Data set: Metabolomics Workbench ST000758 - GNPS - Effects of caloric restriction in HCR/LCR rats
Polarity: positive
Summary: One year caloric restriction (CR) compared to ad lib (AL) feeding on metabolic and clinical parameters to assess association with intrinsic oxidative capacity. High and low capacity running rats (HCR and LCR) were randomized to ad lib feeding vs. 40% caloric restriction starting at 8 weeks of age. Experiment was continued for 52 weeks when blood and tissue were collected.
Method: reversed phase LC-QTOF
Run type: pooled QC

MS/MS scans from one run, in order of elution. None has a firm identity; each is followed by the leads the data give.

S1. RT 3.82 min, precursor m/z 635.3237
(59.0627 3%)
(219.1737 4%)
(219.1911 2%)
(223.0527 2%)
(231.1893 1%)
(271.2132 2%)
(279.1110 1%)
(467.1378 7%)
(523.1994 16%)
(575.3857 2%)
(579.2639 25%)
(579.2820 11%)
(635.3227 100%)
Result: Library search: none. No confident formula. Neutral losses: C4H8 to 579.2639.

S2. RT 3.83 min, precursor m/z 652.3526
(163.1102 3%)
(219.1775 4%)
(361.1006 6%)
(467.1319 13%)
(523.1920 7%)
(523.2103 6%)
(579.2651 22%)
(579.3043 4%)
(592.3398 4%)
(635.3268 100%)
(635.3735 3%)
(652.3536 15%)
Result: Ion formula probably C34H56NO7P2+. Estimated probability 0.57.
Peak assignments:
652.3536 C34H56NO7P2+ (precursor)
635.3268 C34H53O7P2+ loss of NH3
579.2651 C30H45O7P2+ loss of C4H11N

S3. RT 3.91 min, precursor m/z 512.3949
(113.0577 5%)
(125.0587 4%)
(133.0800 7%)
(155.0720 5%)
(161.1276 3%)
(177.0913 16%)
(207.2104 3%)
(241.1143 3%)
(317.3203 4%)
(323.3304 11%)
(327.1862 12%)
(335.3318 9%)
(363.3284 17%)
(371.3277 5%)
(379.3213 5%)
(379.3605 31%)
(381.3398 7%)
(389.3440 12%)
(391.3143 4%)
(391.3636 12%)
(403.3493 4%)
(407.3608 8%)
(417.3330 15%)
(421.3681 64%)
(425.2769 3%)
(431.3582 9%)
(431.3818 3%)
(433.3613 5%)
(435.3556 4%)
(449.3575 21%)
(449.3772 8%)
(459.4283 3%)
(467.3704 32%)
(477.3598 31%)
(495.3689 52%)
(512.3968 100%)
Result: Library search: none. No confident formula. Neutral losses: NH3 to 495.3689, H2O + NH3 to 477.3598.

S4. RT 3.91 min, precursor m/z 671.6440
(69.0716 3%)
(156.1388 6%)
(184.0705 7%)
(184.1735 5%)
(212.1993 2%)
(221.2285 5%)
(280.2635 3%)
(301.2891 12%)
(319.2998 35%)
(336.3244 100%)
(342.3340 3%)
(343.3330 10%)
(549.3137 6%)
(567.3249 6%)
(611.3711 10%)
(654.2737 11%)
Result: Ion formula probably C44H83N2O2+. This ion alone may not settle the call.

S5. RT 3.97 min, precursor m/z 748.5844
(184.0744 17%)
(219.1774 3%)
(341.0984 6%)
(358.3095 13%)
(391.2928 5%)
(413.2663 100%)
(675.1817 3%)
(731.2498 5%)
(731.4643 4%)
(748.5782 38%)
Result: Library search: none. Tentative formulas, best first: C41H83NO8P+ (67% of fragment height). The first would be C41H82NO8P as [M+H]+. If C41H83NO8P+: main product ions: 413.2663 C19H42O7P+, 358.3095 C24H40NO+, 184.0744 C5H15NO4P+.

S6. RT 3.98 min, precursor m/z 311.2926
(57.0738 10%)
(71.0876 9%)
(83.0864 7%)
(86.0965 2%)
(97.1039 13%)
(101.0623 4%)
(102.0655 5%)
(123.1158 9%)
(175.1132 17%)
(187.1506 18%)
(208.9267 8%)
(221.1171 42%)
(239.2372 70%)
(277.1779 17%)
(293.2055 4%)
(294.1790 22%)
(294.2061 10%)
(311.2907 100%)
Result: The ion is C20H39O2+. This scan alone may not settle the call.

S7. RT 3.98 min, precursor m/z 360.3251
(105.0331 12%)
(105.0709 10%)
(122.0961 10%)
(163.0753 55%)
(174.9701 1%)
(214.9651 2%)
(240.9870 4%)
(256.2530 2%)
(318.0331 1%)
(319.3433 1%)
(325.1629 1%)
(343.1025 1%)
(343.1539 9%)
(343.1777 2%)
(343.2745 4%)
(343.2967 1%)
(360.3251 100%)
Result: The ion is C24H42NO+. This scan alone may not settle the call.

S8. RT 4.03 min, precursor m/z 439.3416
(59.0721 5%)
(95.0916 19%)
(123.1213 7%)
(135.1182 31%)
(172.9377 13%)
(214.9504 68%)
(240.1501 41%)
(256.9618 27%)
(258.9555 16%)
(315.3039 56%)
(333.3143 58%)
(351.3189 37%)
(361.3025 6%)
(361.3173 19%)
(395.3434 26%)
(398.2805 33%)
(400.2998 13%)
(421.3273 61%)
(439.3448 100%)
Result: The ion is C26H47O5+. This ion alone may not settle the call.

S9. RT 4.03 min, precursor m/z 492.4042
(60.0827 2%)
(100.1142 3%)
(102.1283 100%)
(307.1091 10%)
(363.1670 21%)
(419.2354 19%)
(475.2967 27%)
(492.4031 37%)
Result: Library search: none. Tentative formulas, best first: C30H54NO4+ (32% of fragment height). Low-mass fragments fit 102.1283 C6H16N+.

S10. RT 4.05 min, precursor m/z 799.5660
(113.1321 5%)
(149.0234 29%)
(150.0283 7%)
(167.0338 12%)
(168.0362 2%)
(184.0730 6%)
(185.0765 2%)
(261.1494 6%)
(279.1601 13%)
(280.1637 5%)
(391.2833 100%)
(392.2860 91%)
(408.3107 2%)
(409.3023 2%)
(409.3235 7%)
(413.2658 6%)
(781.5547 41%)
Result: Ion formula probably C44H81NO9P+. The selected precursor is its M+1 isotope peak. Estimated probability 0.60.

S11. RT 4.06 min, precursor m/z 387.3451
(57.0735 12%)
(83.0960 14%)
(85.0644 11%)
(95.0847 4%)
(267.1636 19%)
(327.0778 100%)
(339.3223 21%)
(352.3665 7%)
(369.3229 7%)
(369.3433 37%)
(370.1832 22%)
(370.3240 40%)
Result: Ion formula probably C23H47O4+. This scan alone may not settle the call.

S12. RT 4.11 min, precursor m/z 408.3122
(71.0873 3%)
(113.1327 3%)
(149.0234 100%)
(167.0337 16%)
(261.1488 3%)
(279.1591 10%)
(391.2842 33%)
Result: Ion C24H42NO4+, likely [M+NH4]+ of C24H38O4; structure open. Estimated probability 0.87.
Peak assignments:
391.2842 C24H39O4+ loss of NH3
279.1591 C16H23O4+
167.0337 C8H7O4+
149.0234 C8H5O3+
Chance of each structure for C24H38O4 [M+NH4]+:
Bis(2-ethylhexyl) terephthalate, CCCCC(CC)COC(=O)c1ccc(C(=O)OCC(CC)CCCC)cc1: 30%
bis(2-ethylhexyl) benzene-1,3-dicarboxylate, CCCCC(CC)COC(=O)c1cccc(C(=O)OCC(CC)CCCC)c1: 9%
dioctyl benzene-1,4-dicarboxylate, CCCCCCCCOC(=O)c1ccc(C(=O)OCCCCCCCC)cc1: 6%
bis(6-methylheptyl) benzene-1,3-dicarboxylate, CC(C)CCCCCOC(=O)c1cccc(C(=O)OCCCCCC(C)C)c1: 4%
dioctyl benzene-1,3-dicarboxylate, CCCCCCCCOC(=O)c1cccc(C(=O)OCCCCCCCC)c1: 4%
none of these: 47%

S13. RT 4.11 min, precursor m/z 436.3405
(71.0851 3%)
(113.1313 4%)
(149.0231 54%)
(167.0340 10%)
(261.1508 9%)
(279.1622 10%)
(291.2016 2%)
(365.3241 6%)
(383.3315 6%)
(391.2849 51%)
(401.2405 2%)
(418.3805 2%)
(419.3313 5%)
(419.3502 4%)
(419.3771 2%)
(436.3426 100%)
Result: Ion formula probably C26H46NO4+. This scan alone may not settle the call. Estimated probability 0.81.
Peak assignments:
436.3426 C26H46NO4+ (precursor)
391.2849 C24H39O4+ loss of C2H7N
167.0340 C8H7O4+
149.0231 C8H5O3+
71.0851 C5H11+
Chance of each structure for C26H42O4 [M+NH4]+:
Diisononyl phthalate, CC(C)CCCCCCOC(=O)c1ccccc1C(=O)OCCCCCCC(C)C: 20%
Dinonyl phthalate, CCCCCCCCCOC(=O)c1ccccc1C(=O)OCCCCCCCCC: 4%
Octyl decyl phthalate, CCCCCCCCCCOC(=O)c1ccccc1C(=O)OCCCCCCCC: 3%
none of these: 73%

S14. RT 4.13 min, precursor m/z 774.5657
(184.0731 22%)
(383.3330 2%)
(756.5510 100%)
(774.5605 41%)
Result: Likely the lipid PC 34:2;O (C42H80NO9P, [M+H]+). Estimated probability 0.75.
Peak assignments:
774.5605 C42H81NO9P+ (precursor)
756.5510 C42H79NO8P+ loss of H2O
184.0731 C5H15NO4P+

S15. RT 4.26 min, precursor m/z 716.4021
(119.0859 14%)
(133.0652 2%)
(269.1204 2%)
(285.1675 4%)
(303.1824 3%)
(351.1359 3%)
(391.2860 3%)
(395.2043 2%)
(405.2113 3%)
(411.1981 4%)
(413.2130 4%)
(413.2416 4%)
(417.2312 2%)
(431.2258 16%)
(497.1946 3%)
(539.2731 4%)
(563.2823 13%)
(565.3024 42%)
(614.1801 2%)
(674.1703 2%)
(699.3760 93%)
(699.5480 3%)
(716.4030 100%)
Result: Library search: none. Tentative formulas, best first: C43H53F3N3O3+ (91% of fragment height). Neutral losses: NH3 to 699.3760. Low-mass fragments fit 119.0859 C9H11+.
